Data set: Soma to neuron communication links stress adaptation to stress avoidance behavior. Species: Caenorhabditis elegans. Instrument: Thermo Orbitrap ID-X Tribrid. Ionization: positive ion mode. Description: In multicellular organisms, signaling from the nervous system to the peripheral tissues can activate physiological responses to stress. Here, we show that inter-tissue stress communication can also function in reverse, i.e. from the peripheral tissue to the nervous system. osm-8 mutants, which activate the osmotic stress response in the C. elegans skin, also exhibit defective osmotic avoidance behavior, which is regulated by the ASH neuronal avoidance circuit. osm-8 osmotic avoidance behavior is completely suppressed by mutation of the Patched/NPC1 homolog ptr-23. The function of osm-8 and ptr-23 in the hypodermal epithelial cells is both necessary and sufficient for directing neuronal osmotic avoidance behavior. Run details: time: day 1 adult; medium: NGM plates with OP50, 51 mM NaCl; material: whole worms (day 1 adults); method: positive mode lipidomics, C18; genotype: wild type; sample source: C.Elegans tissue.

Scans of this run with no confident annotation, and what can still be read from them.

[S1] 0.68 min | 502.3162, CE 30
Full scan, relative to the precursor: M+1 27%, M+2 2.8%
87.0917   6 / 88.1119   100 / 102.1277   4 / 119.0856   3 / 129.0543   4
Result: Low-mass fragments fit 88.1119 C5H14N+, 87.0917 C4H11N2+. Formula: undetermined. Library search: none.

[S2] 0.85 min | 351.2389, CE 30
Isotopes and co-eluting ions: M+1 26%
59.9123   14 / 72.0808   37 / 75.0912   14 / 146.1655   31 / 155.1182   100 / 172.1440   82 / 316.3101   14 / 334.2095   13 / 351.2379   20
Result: Best ion formula, uncertain: C18H31N4O3+.

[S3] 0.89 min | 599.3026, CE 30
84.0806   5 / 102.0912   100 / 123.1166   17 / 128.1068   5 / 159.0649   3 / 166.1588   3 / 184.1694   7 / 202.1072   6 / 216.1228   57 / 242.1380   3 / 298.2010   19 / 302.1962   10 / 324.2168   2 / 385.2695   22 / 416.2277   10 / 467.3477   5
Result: Low-mass fragments fit 128.1068 C7H14NO+, 123.1166 C9H15+, 102.0912 C5H12NO+. Formula candidates: C25H47N2O14+, score 0.38. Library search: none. The spectrum may be mixed.

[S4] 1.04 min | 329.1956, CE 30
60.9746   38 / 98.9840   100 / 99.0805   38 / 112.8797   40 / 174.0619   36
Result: Best ion formula, uncertain: C17H29O6+. This ion alone may not settle the call.

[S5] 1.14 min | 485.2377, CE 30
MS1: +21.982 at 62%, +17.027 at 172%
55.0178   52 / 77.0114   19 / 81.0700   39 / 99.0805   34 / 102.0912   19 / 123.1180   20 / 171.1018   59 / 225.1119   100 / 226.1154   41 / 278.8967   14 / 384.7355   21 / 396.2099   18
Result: Low-mass fragments fit 102.0912 C5H12NO+, 99.0805 C6H11O+, 81.0700 C6H9+, 55.0178 C3H3O+. Formula: undetermined. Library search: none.

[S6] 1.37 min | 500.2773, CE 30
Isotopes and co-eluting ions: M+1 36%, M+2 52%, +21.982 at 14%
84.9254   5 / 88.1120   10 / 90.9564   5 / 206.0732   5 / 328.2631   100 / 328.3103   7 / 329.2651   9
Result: Low-mass fragments fit 88.1120 C5H14N+. Formula candidates: C26H43ClNO6+, score 0.19. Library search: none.

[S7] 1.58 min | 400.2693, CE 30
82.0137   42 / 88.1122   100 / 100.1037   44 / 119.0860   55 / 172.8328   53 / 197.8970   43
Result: Best ion formula, uncertain: C21H38NO6+. This ion alone may not settle the call. The spectrum may be mixed.

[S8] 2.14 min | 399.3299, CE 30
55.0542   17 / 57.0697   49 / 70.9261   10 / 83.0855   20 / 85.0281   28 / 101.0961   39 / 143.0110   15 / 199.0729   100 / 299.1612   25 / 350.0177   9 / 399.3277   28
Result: Best ion formula, uncertain: C23H44NO4+. The selected precursor is its M+1 isotope peak. The spectrum may be mixed.
